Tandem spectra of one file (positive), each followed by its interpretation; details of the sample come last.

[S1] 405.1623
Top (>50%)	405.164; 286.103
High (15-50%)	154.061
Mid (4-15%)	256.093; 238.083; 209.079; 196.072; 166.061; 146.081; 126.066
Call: By mass alone: 154.061 C6H8N3O2+, 146.081 C6H12NO3+, 126.066 C5H8N3O+. Formula candidates: C15H25N4O9+ (score 0.45, explains 97%). Retention 181 s.

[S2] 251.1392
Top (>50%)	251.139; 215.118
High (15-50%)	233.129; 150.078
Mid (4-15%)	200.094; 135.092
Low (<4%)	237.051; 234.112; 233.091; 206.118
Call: C13H19N2O3+; most likely C13H18N2O3 as [M+H]+. No structure assigned. Retention 177 s.
Peak formulas, by exact mass: 135.092 C8H11N2+ (C5H8O3 lost); 206.118 C12H16NO2+ (CH3NO lost); 215.118 C13H15N2O+ (2 H2O lost); 233.129 C13H17N2O2+ (H2O lost); 234.112 C13H16NO3+ (NH3 lost); 251.139 C13H19N2O3+ (precursor)

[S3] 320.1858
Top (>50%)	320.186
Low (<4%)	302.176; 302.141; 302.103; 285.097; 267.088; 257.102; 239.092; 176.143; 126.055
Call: Composition C18H26NO4+; not identified further. This scan alone may not settle the call. Retention 194 s.
Peak formulas, by exact mass: 126.055 C6H8NO2+ (C12H18O2 lost); 176.143 C12H18N+ (C6H8O4 lost); 302.176 C18H24NO3+ (H2O lost); 320.186 C18H26NO4+ (precursor)

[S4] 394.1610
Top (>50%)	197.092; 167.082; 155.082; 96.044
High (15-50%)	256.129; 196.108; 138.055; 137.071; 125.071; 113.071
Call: Tentative composition C18H24N3O7+. Retention 199 s.
Peak formulas, by exact mass: 96.044 C5H6NO+; 113.071 C5H9N2O+; 125.071 C6H9N2O+; 137.071 C7H9N2O+; 138.055 C7H8NO2+; 155.082 C7H11N2O2+; 167.082 C8H11N2O2+; 196.108 C9H14N3O2+ (C9H10O5 lost); 197.092 C9H13N2O3+ (C9H11NO4 lost); 256.129 C11H18N3O4+ (C7H6O3 lost)

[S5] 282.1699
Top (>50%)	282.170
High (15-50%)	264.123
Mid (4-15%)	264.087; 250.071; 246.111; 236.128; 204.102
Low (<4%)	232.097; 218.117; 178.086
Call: C15H24NO4+; most likely C15H23NO4 as [M+H]+. No structure assigned. Retention 175 s.

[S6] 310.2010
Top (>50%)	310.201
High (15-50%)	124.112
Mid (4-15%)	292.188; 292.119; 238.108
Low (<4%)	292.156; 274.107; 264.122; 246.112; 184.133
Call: By mass alone: 124.112 C8H14N+. Retention 174 s.

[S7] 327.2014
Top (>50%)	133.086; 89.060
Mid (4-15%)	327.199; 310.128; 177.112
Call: Tentatively heptaethylene glycol, OCCOCCOCCOCCOCCOCCOCCO or a related isomer (C14H30O8, [M+H]+). Retention 193 s.
Peak formulas, by exact mass: 89.060 C4H9O2+; 133.086 C6H13O3+ (C8H18O5 lost); 177.112 C8H17O4+ (C6H14O4 lost); 327.199 C14H31O8+ (precursor)
Candidates for C14H30O8 [M+H]+, with the chance of each: heptaethylene glycol, OCCOCCOCCOCCOCCOCCOCCO, p=14%; not listed, p=86%

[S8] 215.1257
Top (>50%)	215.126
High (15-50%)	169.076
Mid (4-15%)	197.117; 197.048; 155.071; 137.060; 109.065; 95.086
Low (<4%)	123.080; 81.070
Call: Composition C9H20NaO4+; not identified further. Another ion of the same compound would help confirm this. Retention 198 s.

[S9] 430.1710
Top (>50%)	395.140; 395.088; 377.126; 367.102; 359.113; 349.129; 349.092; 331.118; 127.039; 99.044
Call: C19H28NO10+; most likely C19H24O10 as [M+NH4]+. No structure assigned. Retention 179 s.
Peak formulas, by exact mass: 99.044 C5H7O2+; 127.039 C6H7O3+; 331.118 C18H19O6+ (CH9NO4 lost); 349.092 C17H17O8+ (C2H11NO2 lost); 349.129 C18H21O7+ (CH7NO3 lost); 359.113 C19H19O7+ (H9NO3 lost); 367.102 C17H19O9+ (C2H9NO lost)

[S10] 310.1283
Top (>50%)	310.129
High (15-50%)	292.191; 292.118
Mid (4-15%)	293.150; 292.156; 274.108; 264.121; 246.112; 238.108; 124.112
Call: Neutral losses: H2O to 292.118, 2 H2O to 274.108, CH2O2 + H2O to 246.112. By mass alone: 124.112 C8H14N+. Retention 175 s.

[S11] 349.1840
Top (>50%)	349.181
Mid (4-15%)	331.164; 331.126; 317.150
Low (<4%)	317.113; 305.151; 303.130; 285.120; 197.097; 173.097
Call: Unknown. Retention 199 s.

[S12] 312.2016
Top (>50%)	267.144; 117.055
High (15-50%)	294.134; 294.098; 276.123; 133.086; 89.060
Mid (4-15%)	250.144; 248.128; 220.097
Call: C13H30NO7+; most likely C13H26O7 as [M+NH4]+. No structure assigned. Retention 201 s.
Peak formulas, by exact mass: 89.060 C4H9O2+; 117.055 C5H9O3+ (C8H21NO4 lost); 133.086 C6H13O3+ (C7H17NO4 lost); 267.144 C11H23O7+ (C2H7N lost)

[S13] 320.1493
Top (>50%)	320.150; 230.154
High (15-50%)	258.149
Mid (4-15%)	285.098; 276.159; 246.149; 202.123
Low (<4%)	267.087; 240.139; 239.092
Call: C17H22NO5+; most likely C17H21NO5 as [M+H]+. No structure assigned. Retention 171 s.
Peak formulas, by exact mass: 202.123 C13H16NO+ (C4H6O4 lost); 230.154 C15H20NO+ (C2H2O4 lost); 239.092 C12H15O5+ (C5H7N lost); 240.139 C16H18NO+ (CH4O4 lost); 246.149 C15H20NO2+ (C2H2O3 lost); 258.149 C16H20NO2+ (CH2O3 lost); 276.159 C16H22NO3+ (CO2 lost); 320.150 C17H22NO5+ (precursor)

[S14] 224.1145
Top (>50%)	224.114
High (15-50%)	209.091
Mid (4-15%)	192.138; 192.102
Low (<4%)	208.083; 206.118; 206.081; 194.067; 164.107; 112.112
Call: C9H14N5O2+; most likely C9H13N5O2 as [M+H]+. No structure assigned. Retention 197 s.
Peak formulas, by exact mass: 112.112 C7H14N+ (C2N4O2 lost); 194.067 C7H8N5O2+ (C2H6 lost); 208.083 C8H10N5O2+ (CH4 lost); 209.091 C8H11N5O2+•; 224.114 C9H14N5O2+ (precursor)

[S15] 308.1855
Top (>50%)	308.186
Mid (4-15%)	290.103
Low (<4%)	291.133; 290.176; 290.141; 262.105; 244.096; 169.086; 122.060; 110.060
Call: Tentative composition C17H26NO4+. This scan alone may not settle the call. Retention 178 s.
Peak formulas, by exact mass: 110.060 C6H8NO+ (C11H18O3 lost); 122.060 C7H8NO+ (C10H18O3 lost); 169.086 C9H13O3+ (C8H13NO lost); 290.176 C17H24NO3+ (H2O lost); 308.186 C17H26NO4+ (precursor)

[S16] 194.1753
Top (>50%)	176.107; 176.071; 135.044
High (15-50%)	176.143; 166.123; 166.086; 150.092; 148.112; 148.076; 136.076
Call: No annotation. Retention 188 s.

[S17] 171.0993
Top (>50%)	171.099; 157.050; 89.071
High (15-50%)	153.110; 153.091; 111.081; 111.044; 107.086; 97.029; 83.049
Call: By mass alone: 111.044 C6H7O2+, 97.029 C5H5O2+. Retention 198 s.

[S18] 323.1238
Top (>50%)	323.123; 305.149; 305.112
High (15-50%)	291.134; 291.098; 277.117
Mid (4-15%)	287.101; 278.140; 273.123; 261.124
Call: Composition C15H19N2O6+; not identified further. Retention 174 s.

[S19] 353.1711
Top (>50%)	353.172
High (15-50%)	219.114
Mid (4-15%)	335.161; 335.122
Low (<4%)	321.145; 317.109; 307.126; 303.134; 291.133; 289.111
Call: Neutral losses: H2O to 335.161, CH4O to 321.145. Retention 188 s.

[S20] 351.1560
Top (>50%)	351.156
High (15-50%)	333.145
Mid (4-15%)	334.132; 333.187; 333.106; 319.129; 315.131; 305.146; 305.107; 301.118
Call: Tentative composition C17H23N2O6+. Retention 180 s.
Peak formulas, by exact mass: 301.118 C16H17N2O4+ (CH6O2 lost); 319.129 C16H19N2O5+ (CH4O lost); 333.145 C17H21N2O5+ (H2O lost); 351.156 C17H23N2O6+ (precursor)

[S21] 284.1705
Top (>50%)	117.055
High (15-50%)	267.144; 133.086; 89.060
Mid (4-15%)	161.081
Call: Tentatively COC(=O)COCCOCCOCCOCCO (C11H22O7, [M+NH4]+). Class: Carboxylic acids and derivatives. Retention 200 s.
Peak formulas, by exact mass: 89.060 C4H9O2+ (C7H17NO5 lost); 117.055 C5H9O3+ (C6H17NO4 lost); 133.086 C6H13O3+ (C5H13NO4 lost); 267.144 C11H23O7+ (NH3 lost)
Candidates for C11H22O7 [M+NH4]+, with the chance of each: COC(=O)COCCOCCOCCOCCO, p=69%; not listed, p=31%

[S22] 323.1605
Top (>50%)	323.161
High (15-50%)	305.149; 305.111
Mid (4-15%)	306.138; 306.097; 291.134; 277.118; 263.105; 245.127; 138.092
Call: Tentative composition C16H23N2O5+. Retention 186 s.
Peak formulas, by exact mass: 138.092 C8H12NO+ (C8H11NO4 lost); 277.118 C14H17N2O4+ (C2H6O lost); 291.134 C15H19N2O4+ (CH4O lost); 305.149 C16H21N2O4+ (H2O lost); 323.161 C16H23N2O5+ (precursor)

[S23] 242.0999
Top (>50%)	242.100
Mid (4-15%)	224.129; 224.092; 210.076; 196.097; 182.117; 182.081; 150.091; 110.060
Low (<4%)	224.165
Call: Tentative composition C9H17NNaO5+. This scan alone may not settle the call. Retention 171 s.
Peak formulas, by exact mass: 110.060 C6H8NO+ (C3H9NaO4 lost); 150.091 C9H12NO+ (H5NaO4 lost); 182.081 C9H12NO3+ (H5NaO2 lost); 242.100 C9H17NNaO5+ (precursor)

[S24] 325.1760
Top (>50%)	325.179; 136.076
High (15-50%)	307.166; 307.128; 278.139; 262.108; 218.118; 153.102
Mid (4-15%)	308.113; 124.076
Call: Neutral losses: H2O to 307.166. By mass alone: 153.102 C8H13N2O+, 136.076 C8H10NO+, 124.076 C7H10NO+. Retention 184 s.

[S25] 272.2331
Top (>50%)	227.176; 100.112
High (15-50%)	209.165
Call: Neutral losses: C2H7N to 227.176. Formula candidates: C14H30N3O2+ (score 0.55, explains 96%). Top candidate: [M+H]+ of C14H29N3O2. If C14H30N3O2+: assigned ions: 227.176 C12H23N2O2+, 209.165 C12H21N2O+, 100.112 C6H14N+. Retention 174 s.

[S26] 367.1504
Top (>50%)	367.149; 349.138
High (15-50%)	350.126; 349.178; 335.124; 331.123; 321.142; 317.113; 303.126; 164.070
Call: Tentative composition C17H23N2O7+. Retention 195 s.
Peak formulas, by exact mass: 164.070 C9H10NO2+; 317.113 C16H17N2O5+ (CH6O2 lost); 335.124 C16H19N2O6+ (CH4O lost); 367.149 C17H23N2O7+ (precursor)

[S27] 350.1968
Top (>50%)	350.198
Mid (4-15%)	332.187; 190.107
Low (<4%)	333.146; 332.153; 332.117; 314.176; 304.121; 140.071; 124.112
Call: Tentative composition C19H28NO5+. This scan alone may not settle the call. Retention 181 s.
Peak formulas, by exact mass: 124.112 C8H14N+; 140.071 C7H10NO2+; 190.107 C8H16NO4+ (C11H12O lost); 314.176 C19H24NO3+ (2 H2O lost); 332.187 C19H26NO4+ (H2O lost); 350.198 C19H28NO5+ (precursor)

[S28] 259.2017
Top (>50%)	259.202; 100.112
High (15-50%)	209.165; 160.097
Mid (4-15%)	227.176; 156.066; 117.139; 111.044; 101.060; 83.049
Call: C13H27N2O3+; most likely C13H26N2O3 as [M+H]+. No structure assigned. Retention 191 s.
Peak formulas, by exact mass: 83.049 C5H7O+ (C8H20N2O2 lost); 100.112 C6H14N+ (C7H13NO3 lost); 101.060 C5H9O2+ (C8H18N2O lost); 111.044 C6H7O2+ (C7H20N2O lost); 117.139 C6H17N2+ (C7H10O3 lost); 160.097 C7H14NO3+ (C6H13N lost); 209.165 C12H21N2O+ (CH6O2 lost); 227.176 C12H23N2O2+ (CH4O lost); 259.202 C13H27N2O3+ (precursor)
Candidates for C13H26N2O3 [M+H]+, with the chance of each: 7-(6-aminohexylamino)-7-oxoheptanoic acid, NCCCCCCNC(=O)CCCCCC(=O)O, p=27%; methyl 6-(6-aminohexylamino)-6-oxohexanoate, COC(=O)CCCCC(=O)NCCCCCCN, p=10%; not listed, p=63%

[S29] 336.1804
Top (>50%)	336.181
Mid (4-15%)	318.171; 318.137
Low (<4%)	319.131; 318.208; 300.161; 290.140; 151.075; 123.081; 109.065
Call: Tentative composition C18H26NO5+. This scan alone may not settle the call. Retention 183 s.
Peak formulas, by exact mass: 109.065 C7H9O+; 123.081 C8H11O+; 151.075 C9H11O2+ (C9H15NO3 lost); 318.171 C18H24NO4+ (H2O lost); 336.181 C18H26NO5+ (precursor)

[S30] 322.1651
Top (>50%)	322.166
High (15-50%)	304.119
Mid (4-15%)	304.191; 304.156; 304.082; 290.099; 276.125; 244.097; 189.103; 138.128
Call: Tentative composition C17H24NO5+. Retention 200 s.
Peak formulas, by exact mass: 138.128 C9H16N+ (C8H8O5 lost); 244.097 C14H14NO3+ (C3H10O2 lost); 304.156 C17H22NO4+ (H2O lost); 322.166 C17H24NO5+ (precursor)

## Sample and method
Species named by the depositors: Coral reef
Study design: Exudates released by coral reef primary producers (two corals and three algal types) from Mo'orea were profiled by untargeted LC-MS/MS in incubation experiments. The design compares producer incubations with control seawater aquaria, in day and night incubations.
Run details: setting: coral reef, Mo'orea (mesocosm incubation); material: seawater exudate (dissolved organic matter)
Project: IIN - Coral Reef Metabolites Moorea
Tags: GNPS, iin, coral reef, Moorea
Repository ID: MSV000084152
